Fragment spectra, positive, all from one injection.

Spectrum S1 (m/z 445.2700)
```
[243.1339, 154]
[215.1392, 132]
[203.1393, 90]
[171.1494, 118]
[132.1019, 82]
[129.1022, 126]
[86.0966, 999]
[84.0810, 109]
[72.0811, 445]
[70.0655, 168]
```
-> Small ions: 171.1494 C9H19N2O+, 132.1019 C6H14NO2+, 86.0966 C5H12N+, 84.0810 C5H10N+, 72.0811 C4H10N+, 70.0655 C4H8N+. Often a marker: 86.0966 (leucine or isoleucine immonium), 70.0655 (proline immonium); isomers are possible. Formula candidates: C25H37N2O5+ (score 0.62, explains 93%). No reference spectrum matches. Observed at 2.6 min.

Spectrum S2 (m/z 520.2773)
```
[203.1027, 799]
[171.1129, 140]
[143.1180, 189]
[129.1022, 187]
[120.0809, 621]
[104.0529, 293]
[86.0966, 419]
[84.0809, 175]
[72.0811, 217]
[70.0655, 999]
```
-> Ion C25H38N5O7+, likely [M+H]+ of C25H37N5O7; structure open. Confidence 0.75. Observed at 2.6 min.

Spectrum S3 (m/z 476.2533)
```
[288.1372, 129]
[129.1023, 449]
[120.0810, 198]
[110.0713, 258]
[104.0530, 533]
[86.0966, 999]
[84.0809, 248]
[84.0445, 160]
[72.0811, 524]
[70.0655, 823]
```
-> Ion formula probably C20H38N5O6S+. Confidence 0.55. Observed at 2.6 min.

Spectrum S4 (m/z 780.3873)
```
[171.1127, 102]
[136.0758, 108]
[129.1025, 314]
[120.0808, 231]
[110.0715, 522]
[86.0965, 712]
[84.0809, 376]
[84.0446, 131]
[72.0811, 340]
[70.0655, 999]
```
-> Ion formula probably C32H55N9NaO12+. This ion alone may not settle the call. Confidence 0.73. Observed at 2.6 min.

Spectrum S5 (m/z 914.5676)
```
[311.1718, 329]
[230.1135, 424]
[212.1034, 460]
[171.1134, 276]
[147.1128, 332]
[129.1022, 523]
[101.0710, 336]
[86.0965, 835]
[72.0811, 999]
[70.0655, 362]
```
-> Ion formula probably C41H76N11O12+. Confidence 0.69. Observed at 2.6 min.

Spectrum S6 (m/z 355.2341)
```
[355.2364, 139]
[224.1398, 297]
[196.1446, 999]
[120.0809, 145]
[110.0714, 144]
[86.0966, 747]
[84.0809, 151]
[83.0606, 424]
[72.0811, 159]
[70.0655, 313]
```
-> Ion formula probably C17H31N4O4+. This ion alone may not settle the call. Confidence 0.50. Observed at 2.6 min.

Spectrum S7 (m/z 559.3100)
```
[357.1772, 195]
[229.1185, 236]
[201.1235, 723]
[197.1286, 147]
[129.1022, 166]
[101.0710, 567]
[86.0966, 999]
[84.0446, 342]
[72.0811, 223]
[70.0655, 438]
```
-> Ion C24H43N6O9+, likely [M+H]+ of C24H42N6O9; structure open. Confidence 0.80. Observed at 2.6 min.
Structure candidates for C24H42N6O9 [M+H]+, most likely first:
CC(C)CC(NC(=O)C(N)CC(=O)O)C(=O)NC(CCC(N)=O)C(=O)NC(CC(C)C)C(=O)NC(C)C(=O)O (in silico): 10%
something else: 90%

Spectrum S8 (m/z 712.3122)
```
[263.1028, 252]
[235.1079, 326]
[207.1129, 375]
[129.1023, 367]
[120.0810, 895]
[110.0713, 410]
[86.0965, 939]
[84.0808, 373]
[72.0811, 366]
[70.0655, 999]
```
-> Small ions: 120.0810 C8H10N+, 110.0713 C5H8N3+, 86.0965 C5H12N+, 84.0808 C5H10N+, 72.0811 C4H10N+, 70.0655 C4H8N+. Often a marker: 120.0810 (phenylalanine immonium), 110.0713 (histidine immonium), 86.0965 (leucine or isoleucine immonium); isomers are possible. Formula candidates: C29H50N3O17+ (score 0.43, explains 100%). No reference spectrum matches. Observed at 2.6 min.

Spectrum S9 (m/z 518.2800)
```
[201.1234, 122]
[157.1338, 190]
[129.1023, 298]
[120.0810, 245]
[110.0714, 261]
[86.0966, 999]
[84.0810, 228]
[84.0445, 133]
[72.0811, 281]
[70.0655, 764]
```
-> Ion formula probably C22H40N5O9+. This scan alone may not settle the call. Confidence 0.85. Observed at 2.6 min.

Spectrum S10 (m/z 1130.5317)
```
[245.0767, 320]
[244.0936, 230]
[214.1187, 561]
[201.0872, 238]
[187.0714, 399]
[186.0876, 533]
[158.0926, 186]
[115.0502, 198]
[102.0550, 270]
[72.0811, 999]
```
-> Small ions: 158.0926 C6H12N3O2+, 115.0502 C4H7N2O2+, 102.0550 C4H8NO2+, 72.0811 C4H10N+. No confident formula. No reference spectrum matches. Observed at 2.6 min.

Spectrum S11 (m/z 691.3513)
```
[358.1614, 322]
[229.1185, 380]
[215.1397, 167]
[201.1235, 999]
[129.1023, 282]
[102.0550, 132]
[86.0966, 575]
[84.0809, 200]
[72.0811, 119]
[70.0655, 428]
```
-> Ion C29H51N6O13+, likely [M+H]+ of C29H50N6O13; structure open. Confidence 0.82. Observed at 2.6 min.

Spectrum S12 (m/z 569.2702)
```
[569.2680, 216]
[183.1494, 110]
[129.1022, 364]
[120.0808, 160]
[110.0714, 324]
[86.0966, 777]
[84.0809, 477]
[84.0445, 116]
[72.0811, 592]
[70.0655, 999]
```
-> Ion C26H38N6NaO7+, likely [M+Na]+ of C26H38N6O7; structure open. This ion alone may not settle the call. Confidence 0.82. Observed at 2.7 min.

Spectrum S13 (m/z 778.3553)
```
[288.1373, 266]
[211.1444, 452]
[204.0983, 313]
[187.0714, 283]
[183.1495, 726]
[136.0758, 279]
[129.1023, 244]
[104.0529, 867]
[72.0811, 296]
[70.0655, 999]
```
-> Small ions: 136.0758 C8H10NO+, 72.0811 C4H10N+, 70.0655 C4H8N+. Often a marker: 136.0758 (tyrosine immonium), 70.0655 (proline immonium); isomers are possible. No confident formula. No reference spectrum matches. Observed at 2.7 min.

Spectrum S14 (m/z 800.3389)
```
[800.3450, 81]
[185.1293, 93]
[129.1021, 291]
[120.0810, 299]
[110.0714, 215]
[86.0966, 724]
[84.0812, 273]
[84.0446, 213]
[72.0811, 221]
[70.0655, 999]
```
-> Small ions: 120.0810 C8H10N+, 110.0714 C5H8N3+, 86.0966 C5H12N+, 84.0812 C5H10N+, 84.0446 C4H6NO+, 72.0811 C4H10N+, 70.0655 C4H8N+. Often a marker: 120.0810 (phenylalanine immonium), 110.0714 (histidine immonium), 86.0966 (leucine or isoleucine immonium); isomers are possible. No confident formula. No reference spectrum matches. Observed at 2.7 min.

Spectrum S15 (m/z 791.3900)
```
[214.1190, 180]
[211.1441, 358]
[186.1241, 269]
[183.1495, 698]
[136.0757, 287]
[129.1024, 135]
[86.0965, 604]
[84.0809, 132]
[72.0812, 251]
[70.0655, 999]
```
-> Ion C36H55N8O12+, likely [M+H]+ of C36H54N8O12; structure open. Likely class: Polypeptides. Confidence 0.81. Observed at 2.7 min.

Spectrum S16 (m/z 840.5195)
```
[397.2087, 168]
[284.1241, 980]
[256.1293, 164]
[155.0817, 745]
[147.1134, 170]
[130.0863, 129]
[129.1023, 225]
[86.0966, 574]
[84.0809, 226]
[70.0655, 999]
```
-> Ion C39H70N9O11+, likely [M+H]+ of C39H69N9O11; structure open. Confidence 0.75. Observed at 2.7 min.

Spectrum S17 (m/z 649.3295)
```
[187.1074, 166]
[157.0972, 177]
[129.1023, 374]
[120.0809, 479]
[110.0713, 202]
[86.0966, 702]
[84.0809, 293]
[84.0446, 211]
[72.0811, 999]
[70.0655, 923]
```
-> Ion C29H45N8O9+, likely [M+H]+ of C29H44N8O9; structure open. Confidence 0.82. Observed at 2.7 min.

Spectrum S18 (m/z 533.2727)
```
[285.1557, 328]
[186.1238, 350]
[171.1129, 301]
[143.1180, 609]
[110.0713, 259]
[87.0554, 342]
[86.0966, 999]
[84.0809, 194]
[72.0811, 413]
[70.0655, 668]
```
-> Ion formula probably C25H37N6O7+. This scan alone may not settle the call. Confidence 0.50. Observed at 2.7 min.
Structure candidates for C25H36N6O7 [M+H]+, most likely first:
CC(C)C(NC(=O)CN)C(=O)NC(CC(N)=O)C(=O)NC(Cc1ccccc1)C(=O)N1CCCC1C(=O)O: 25%
something else: 75%

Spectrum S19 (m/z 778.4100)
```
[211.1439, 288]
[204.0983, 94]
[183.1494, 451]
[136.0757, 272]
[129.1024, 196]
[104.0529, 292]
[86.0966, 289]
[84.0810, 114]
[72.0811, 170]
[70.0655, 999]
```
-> Small ions: 136.0757 C8H10NO+, 86.0966 C5H12N+, 84.0810 C5H10N+, 72.0811 C4H10N+, 70.0655 C4H8N+. Often a marker: 136.0757 (tyrosine immonium), 86.0966 (leucine or isoleucine immonium), 70.0655 (proline immonium); isomers are possible. No confident formula. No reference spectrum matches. Observed at 2.7 min.

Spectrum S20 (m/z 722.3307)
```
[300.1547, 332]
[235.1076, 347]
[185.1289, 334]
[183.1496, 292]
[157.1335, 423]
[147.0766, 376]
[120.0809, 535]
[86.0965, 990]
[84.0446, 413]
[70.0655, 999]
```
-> Ion C32H48N7O12+, likely [M+H]+ of C32H47N7O12; structure open. Confidence 0.81. Observed at 2.7 min.

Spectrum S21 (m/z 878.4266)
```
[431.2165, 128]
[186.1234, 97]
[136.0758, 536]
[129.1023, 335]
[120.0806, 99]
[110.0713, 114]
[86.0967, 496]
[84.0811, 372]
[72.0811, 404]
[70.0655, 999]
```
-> Ion formula probably C39H60N9O14+. This scan alone may not settle the call. Confidence 0.74. Observed at 2.7 min.

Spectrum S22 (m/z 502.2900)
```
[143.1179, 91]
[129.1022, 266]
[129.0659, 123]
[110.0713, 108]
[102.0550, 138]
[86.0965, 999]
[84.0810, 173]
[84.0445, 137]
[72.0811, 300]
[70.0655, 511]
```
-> Ion formula probably C22H40N5O8+. Confidence 0.68. Observed at 2.7 min.

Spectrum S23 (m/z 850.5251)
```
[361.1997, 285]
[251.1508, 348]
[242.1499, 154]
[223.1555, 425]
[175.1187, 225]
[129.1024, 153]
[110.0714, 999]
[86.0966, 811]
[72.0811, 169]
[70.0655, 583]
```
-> Small ions: 110.0714 C5H8N3+, 86.0966 C5H12N+, 72.0811 C4H10N+, 70.0655 C4H8N+. Often a marker: 110.0714 (histidine immonium), 86.0966 (leucine or isoleucine immonium), 70.0655 (proline immonium); isomers are possible. No confident formula. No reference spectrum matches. Observed at 2.7 min.

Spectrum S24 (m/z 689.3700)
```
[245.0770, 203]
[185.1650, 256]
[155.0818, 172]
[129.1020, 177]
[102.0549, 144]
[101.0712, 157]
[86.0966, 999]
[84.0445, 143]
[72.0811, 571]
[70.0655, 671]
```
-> Ion formula probably C30H53N6O12+. Confidence 0.66. Observed at 2.7 min.

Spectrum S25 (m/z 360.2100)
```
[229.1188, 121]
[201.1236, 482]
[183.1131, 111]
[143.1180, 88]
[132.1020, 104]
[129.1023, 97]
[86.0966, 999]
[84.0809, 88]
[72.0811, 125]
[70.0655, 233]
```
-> Small ions: 143.1180 C7H15N2O+, 132.1020 C6H14NO2+, 86.0966 C5H12N+, 84.0809 C5H10N+, 72.0811 C4H10N+, 70.0655 C4H8N+. Often a marker: 86.0966 (leucine or isoleucine immonium), 70.0655 (proline immonium); isomers are possible. No confident formula. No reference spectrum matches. Observed at 2.7 min.

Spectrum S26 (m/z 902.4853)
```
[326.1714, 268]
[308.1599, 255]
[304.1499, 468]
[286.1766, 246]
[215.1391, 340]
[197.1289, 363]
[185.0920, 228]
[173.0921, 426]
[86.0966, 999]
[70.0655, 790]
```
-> Ion formula probably C39H68N9O15+. Confidence 0.66. Observed at 2.7 min.

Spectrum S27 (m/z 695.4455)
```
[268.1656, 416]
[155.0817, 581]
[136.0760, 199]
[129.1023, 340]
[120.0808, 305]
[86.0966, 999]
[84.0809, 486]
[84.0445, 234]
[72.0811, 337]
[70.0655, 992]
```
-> Ion C33H59N8O8+, likely [M+H]+ of C33H58N8O8; structure open. Confidence 0.77. Observed at 2.7 min.

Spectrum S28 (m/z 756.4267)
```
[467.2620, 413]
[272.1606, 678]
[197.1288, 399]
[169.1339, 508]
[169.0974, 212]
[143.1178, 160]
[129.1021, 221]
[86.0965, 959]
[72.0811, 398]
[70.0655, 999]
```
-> Small ions: 169.1339 C9H17N2O+, 169.0974 C8H13N2O2+, 143.1178 C7H15N2O+, 86.0965 C5H12N+, 72.0811 C4H10N+, 70.0655 C4H8N+. Often a marker: 86.0965 (leucine or isoleucine immonium), 70.0655 (proline immonium); isomers are possible. Formula candidates: C37H62N3O13+ (score 0.16, explains 100%). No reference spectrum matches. Observed at 2.8 min.

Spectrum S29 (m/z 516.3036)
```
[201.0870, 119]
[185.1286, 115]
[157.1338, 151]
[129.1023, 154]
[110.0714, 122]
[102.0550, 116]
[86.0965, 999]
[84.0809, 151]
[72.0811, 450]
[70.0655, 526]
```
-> Ion C23H42N5O8+, likely [M+H]+ of C23H41N5O8; structure open. This scan alone may not settle the call. Confidence 0.84. Observed at 2.8 min.

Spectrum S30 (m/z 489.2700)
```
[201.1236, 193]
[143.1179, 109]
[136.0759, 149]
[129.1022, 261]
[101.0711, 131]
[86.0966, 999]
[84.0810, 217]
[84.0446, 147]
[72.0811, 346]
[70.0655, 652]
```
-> Ion formula probably C23H38N4NaO6+. This ion alone may not settle the call. Confidence 0.74. Observed at 2.8 min.

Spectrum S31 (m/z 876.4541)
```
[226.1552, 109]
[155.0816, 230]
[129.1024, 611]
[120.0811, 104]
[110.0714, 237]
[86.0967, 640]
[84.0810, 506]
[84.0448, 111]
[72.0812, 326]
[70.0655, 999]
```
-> Ion C37H63N11NaO12+, likely [M+Na]+ of C37H63N11O12; structure open. This ion alone may not settle the call. Confidence 0.83. Observed at 2.8 min.

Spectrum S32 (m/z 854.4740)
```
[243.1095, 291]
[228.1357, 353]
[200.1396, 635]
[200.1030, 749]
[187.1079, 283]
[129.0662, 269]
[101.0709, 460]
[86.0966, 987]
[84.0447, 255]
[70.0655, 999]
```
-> Ion C37H64N11O12+, likely [M+H]+ of C37H63N11O12; structure open. Confidence 0.88. Observed at 2.8 min.

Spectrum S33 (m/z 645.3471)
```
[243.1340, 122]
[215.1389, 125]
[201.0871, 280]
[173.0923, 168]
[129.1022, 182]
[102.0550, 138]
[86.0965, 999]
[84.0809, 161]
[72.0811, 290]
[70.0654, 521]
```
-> Ion formula probably C28H49N6O11+. Confidence 0.73. Observed at 2.8 min.

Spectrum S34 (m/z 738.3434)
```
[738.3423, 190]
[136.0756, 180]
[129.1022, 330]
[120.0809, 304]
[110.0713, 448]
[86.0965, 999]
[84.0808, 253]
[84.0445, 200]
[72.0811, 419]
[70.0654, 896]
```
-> Ion formula probably C34H49N7NaO10+. This ion alone may not settle the call. Confidence 0.72. Observed at 2.8 min.

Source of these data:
Source: Mus musculus
Instrument: Q Exactive
Preparation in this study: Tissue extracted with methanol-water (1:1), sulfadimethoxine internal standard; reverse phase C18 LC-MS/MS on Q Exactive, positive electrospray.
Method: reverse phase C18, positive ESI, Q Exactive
Extract: methanol-water (1:1)
Material: duodenum
Project: ABX 3D Mouse Plates 1-16
